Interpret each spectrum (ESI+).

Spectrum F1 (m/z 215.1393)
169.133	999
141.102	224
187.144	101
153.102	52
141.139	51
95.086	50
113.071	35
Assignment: Ion formula probably C10H19N2O3+. (p = 0.68). Elutes at 2.8 min.
Possible structures for C10H18N2O3 [M+H]+ (probability): Dethiobiotin, CC1NC(=O)NC1CCCCCC(=O)O 0.08 | 3-butan-2-yl-6-(1-hydroxyethyl)piperazine-2,5-dione, CCC(C)C1NC(=O)C(C(C)O)NC1=O (in silico) 0.06 | CC(C)CC1NC(=O)C(C(C)O)NC1=O 0.04 | not listed 0.82
Annotated peaks: 95.086 = C7H11+ | 141.102 = C7H13N2O+ loss of C3H6O2 | 141.139 = C8H17N2+ loss of C2H2O3 | 153.102 = C8H13N2O+ loss of C2H6O2 | 169.133 = C9H17N2O+ loss of CH2O2 | 187.144 = C9H19N2O2+ loss of CO

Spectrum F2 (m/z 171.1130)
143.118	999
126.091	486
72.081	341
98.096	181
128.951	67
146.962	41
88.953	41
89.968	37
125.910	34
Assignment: Ion C8H15N2O2+, likely [M+H]+ of C8H14N2O2; structure open. Likely class: Carboxylic acids and derivatives. (p = 0.77). Elutes at 2.9 min.
Possible structures for C8H14N2O2 [M+H]+ (probability): 2-methyl-5-propan-2-yl-2,5-dihydropyrazine-3,6-diol, CC1N=C(O)C(C(C)C)N=C1O 0.43 | 3-ethyl-3,6-dimethylpiperazine-2,5-dione, CCC1(C)NC(=O)C(C)NC1=O 0.05 | not listed 0.52
Annotated peaks: 72.081 = C4H10N+ loss of C4H5NO2 | 98.096 = C6H12N+ loss of C2H3NO2 | 126.091 = C7H12NO+ loss of CH3NO | 143.118 = C7H15N2O+ loss of CO

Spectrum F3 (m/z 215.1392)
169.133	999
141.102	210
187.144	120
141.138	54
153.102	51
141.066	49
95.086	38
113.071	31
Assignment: Ion formula probably C10H19N2O3+. (p = 0.68). Elutes at 2.9 min.
Possible structures for C10H18N2O3 [M+H]+ (probability): Dethiobiotin, CC1NC(=O)NC1CCCCCC(=O)O 0.08 | 3-butan-2-yl-6-(1-hydroxyethyl)piperazine-2,5-dione, CCC(C)C1NC(=O)C(C(C)O)NC1=O (in silico) 0.06 | CC(C)CC1NC(=O)C(C(C)O)NC1=O 0.04 | not listed 0.82
Annotated peaks: 141.066 = C6H9N2O2+ loss of C4H10O | 141.102 = C7H13N2O+ loss of C3H6O2 | 141.138 = C8H17N2+ loss of C2H2O3 | 153.102 = C8H13N2O+ loss of C2H6O2 | 169.133 = C9H17N2O+ loss of CH2O2 | 187.144 = C9H19N2O2+ loss of CO

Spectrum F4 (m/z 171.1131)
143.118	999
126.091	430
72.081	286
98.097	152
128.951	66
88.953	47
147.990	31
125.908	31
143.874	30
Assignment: Ion C8H15N2O2+, likely [M+H]+ of C8H14N2O2; structure open. Likely class: Carboxylic acids and derivatives. (p = 0.77). Elutes at 3.0 min.
Possible structures for C8H14N2O2 [M+H]+ (probability): 2-methyl-5-propan-2-yl-2,5-dihydropyrazine-3,6-diol, CC1N=C(O)C(C(C)C)N=C1O 0.43 | 3-ethyl-3,6-dimethylpiperazine-2,5-dione, CCC1(C)NC(=O)C(C)NC1=O 0.05 | not listed 0.52
Annotated peaks: 72.081 = C4H10N+ loss of C4H5NO2 | 98.097 = C6H12N+ loss of C2H3NO2 | 126.091 = C7H12NO+ loss of CH3NO | 143.118 = C7H15N2O+ loss of CO

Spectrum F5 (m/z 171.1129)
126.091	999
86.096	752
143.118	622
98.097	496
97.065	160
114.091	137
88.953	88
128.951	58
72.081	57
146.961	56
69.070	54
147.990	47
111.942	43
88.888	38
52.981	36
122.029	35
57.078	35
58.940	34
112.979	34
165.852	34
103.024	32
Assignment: Ion C8H15N2O2+, likely [M+H]+ of C8H14N2O2; structure open. Likely class: Carboxylic acids and derivatives. (p = 0.87). Elutes at 3.6 min.
Possible structures for C8H14N2O2 [M+H]+ (probability): 3-(2-methylpropyl)piperazine-2,5-dione, CC(C)CC1NC(=O)CNC1=O 0.05 | 3,3-diethylpiperazine-2,5-dione, CCC1(CC)NC(=O)CNC1=O 0.04 | CCC(C)C1NC(=O)CNC1=O 0.04 | 3-butan-2-ylpiperazine-2,6-dione, CCC(C)C1NCC(=O)NC1=O 0.04 | 3-methyl-3-propan-2-ylpiperazine-2,5-dione, CC(C)C1(C)NC(=O)CNC1=O 0.03 | not listed 0.80
Annotated peaks: 69.070 = C5H9+ | 72.081 = C4H10N+ loss of C4H5NO2 | 86.096 = C5H12N+ loss of C3H3NO2 | 97.065 = C6H9O+ loss of C2H6N2O | 98.097 = C6H12N+ loss of C2H3NO2 | 114.091 = C6H12NO+ loss of C2H3NO | 126.091 = C7H12NO+ loss of CH3NO | 143.118 = C7H15N2O+ loss of CO

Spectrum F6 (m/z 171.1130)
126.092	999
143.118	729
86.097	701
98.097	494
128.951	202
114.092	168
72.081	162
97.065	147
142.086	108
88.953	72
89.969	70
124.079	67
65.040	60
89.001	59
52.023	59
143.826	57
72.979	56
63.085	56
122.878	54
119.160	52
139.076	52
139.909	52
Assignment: Ion C8H15N2O2+, likely [M+H]+ of C8H14N2O2; structure open. Likely class: Carboxylic acids and derivatives. (p = 0.86). Elutes at 3.6 min.
Possible structures for C8H14N2O2 [M+H]+ (probability): 3-(2-methylpropyl)piperazine-2,5-dione, CC(C)CC1NC(=O)CNC1=O 0.05 | 3,3-diethylpiperazine-2,5-dione, CCC1(CC)NC(=O)CNC1=O 0.04 | CCC(C)C1NC(=O)CNC1=O 0.04 | 3-butan-2-ylpiperazine-2,6-dione, CCC(C)C1NCC(=O)NC1=O 0.04 | 3-methyl-3-propan-2-ylpiperazine-2,5-dione, CC(C)C1(C)NC(=O)CNC1=O 0.03 | not listed 0.80
Annotated peaks: 72.081 = C4H10N+ loss of C4H5NO2 | 86.097 = C5H12N+ loss of C3H3NO2 | 97.065 = C6H9O+ loss of C2H6N2O | 98.097 = C6H12N+ loss of C2H3NO2 | 114.092 = C6H12NO+ loss of C2H3NO | 126.092 = C7H12NO+ loss of CH3NO | 142.086 = C7H12NO2+ loss of CH3N | 143.118 = C7H15N2O+ loss of CO

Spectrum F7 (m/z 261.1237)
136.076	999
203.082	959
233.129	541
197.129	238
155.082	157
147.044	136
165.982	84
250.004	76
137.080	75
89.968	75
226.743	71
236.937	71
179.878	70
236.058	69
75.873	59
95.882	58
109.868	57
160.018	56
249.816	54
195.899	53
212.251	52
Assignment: Likely cyclo(tyrosyl-prolyl), O=C1NC(Cc2ccc(O)cc2)C(=O)N2CCCC12 or a close isomer (C14H16N2O3, [M+H]+). Likely class: Carboxylic acids and derivatives. (p = 0.76). Elutes at 3.7 min.
Possible structures for C14H16N2O3 [M+H]+ (probability): cyclo(tyrosyl-prolyl), O=C1NC(Cc2ccc(O)cc2)C(=O)N2CCCC12 0.76 | O=C1NC2CCCN(C2=O)C1Cc1ccc(O)cc1 0.04 | not listed 0.20
Annotated peaks: 136.076 = C8H10NO+ | 147.044 = C9H7O2+ | 155.082 = C7H11N2O2+ | 203.082 = C11H11N2O2+ loss of C3H6O | 233.129 = C13H17N2O2+ loss of CO

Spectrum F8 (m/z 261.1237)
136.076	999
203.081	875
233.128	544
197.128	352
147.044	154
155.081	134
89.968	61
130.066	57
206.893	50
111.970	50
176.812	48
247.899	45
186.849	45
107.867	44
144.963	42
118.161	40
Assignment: Likely cyclo(tyrosyl-prolyl), O=C1NC(Cc2ccc(O)cc2)C(=O)N2CCCC12 or a close isomer (C14H16N2O3, [M+H]+). Likely class: Carboxylic acids and derivatives. (p = 0.77). Elutes at 3.8 min.
Possible structures for C14H16N2O3 [M+H]+ (probability): cyclo(tyrosyl-prolyl), O=C1NC(Cc2ccc(O)cc2)C(=O)N2CCCC12 0.77 | O=C1NC2CCCN(C2=O)C1Cc1ccc(O)cc1 0.04 | not listed 0.19
Annotated peaks: 130.066 = C9H8N+ | 136.076 = C8H10NO+ | 147.044 = C9H7O2+ | 155.081 = C7H11N2O2+ | 203.081 = C11H11N2O2+ loss of C3H6O | 233.128 = C13H17N2O2+ loss of CO

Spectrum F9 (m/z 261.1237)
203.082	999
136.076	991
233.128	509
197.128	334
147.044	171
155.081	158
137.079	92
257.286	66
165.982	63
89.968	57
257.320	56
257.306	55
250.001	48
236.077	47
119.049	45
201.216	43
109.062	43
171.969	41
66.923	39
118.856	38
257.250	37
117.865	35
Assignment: Likely cyclo(tyrosyl-prolyl), O=C1NC(Cc2ccc(O)cc2)C(=O)N2CCCC12 or a close isomer (C14H16N2O3, [M+H]+). Likely class: Carboxylic acids and derivatives. (p = 0.76). Elutes at 3.8 min.
Possible structures for C14H16N2O3 [M+H]+ (probability): cyclo(tyrosyl-prolyl), O=C1NC(Cc2ccc(O)cc2)C(=O)N2CCCC12 0.76 | O=C1NC2CCCN(C2=O)C1Cc1ccc(O)cc1 0.04 | not listed 0.20
Annotated peaks: 119.049 = C8H7O+ | 136.076 = C8H10NO+ | 147.044 = C9H7O2+ | 155.081 = C7H11N2O2+ | 203.082 = C11H11N2O2+ loss of C3H6O | 233.128 = C13H17N2O2+ loss of CO

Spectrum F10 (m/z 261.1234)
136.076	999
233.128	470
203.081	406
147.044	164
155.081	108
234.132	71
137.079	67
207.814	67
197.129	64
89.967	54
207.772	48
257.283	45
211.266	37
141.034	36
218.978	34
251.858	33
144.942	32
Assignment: Likely cyclo(tyrosyl-prolyl), O=C1NC(Cc2ccc(O)cc2)C(=O)N2CCCC12 or a close isomer (C14H16N2O3, [M+H]+). Likely class: Carboxylic acids and derivatives. (p = 0.78). Elutes at 3.9 min.
Possible structures for C14H16N2O3 [M+H]+ (probability): cyclo(tyrosyl-prolyl), O=C1NC(Cc2ccc(O)cc2)C(=O)N2CCCC12 0.78 | O=C1NC2CCCN(C2=O)C1Cc1ccc(O)cc1 0.04 | not listed 0.18
Annotated peaks: 136.076 = C8H10NO+ | 147.044 = C9H7O2+ | 155.081 = C7H11N2O2+ | 203.081 = C11H11N2O2+ loss of C3H6O | 233.128 = C13H17N2O2+ loss of CO

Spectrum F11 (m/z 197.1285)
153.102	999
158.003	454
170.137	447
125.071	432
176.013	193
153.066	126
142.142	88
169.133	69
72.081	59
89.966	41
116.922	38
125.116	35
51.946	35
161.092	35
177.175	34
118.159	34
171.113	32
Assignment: Ion formula probably C10H17N2O2+. (p = 0.69). Elutes at 4.2 min.
Annotated peaks: 72.081 = C4H10N+ | 125.071 = C6H9N2O+ loss of C4H8O | 153.066 = C7H9N2O2+ loss of C3H8 | 153.102 = C8H13N2O+ loss of C2H4O | 169.133 = C9H17N2O+ loss of CO

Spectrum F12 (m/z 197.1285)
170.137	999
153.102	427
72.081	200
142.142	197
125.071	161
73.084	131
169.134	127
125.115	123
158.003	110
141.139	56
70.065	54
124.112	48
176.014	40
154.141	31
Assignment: Ion formula probably C10H17N2O2+. Much of the strong signal is not assigned to this ion. Elutes at 4.5 min.

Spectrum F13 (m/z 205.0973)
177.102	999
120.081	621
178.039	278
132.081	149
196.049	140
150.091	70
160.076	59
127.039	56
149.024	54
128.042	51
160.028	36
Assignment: Ion C11H13N2O2+, likely [M+H]+ of C11H12N2O2; structure open. (p = 0.86). Elutes at 4.6 min.
Annotated peaks: 120.081 = C8H10N+ loss of C3H3NO2 | 132.081 = C9H10N+ loss of C2H3NO2 | 150.091 = C9H12NO+ loss of C2HNO | 160.076 = C10H10NO+ loss of CH3NO | 177.102 = C10H13N2O+ loss of CO

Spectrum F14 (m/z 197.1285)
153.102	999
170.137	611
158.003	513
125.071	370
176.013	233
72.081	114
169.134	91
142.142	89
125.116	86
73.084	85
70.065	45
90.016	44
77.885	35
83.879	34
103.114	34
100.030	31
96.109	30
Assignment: Ion formula probably C10H17N2O2+. (p = 0.69). Elutes at 4.6 min.
Annotated peaks: 70.065 = C4H8N+ | 72.081 = C4H10N+ | 125.071 = C6H9N2O+ loss of C4H8O | 153.102 = C8H13N2O+ loss of C2H4O | 169.134 = C9H17N2O+ loss of CO

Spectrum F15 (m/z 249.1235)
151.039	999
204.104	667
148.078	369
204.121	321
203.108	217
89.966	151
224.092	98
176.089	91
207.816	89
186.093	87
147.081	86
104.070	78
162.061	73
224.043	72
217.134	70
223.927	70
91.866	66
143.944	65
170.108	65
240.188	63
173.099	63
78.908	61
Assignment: By mass alone: 104.070 C4H10NO2+. Formula: undetermined. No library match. Elutes at 4.6 min.

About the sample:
Species: Pseudonocardia
Study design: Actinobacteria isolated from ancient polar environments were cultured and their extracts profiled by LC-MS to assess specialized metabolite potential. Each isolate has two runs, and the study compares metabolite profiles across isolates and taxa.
Strain: KRD164
Data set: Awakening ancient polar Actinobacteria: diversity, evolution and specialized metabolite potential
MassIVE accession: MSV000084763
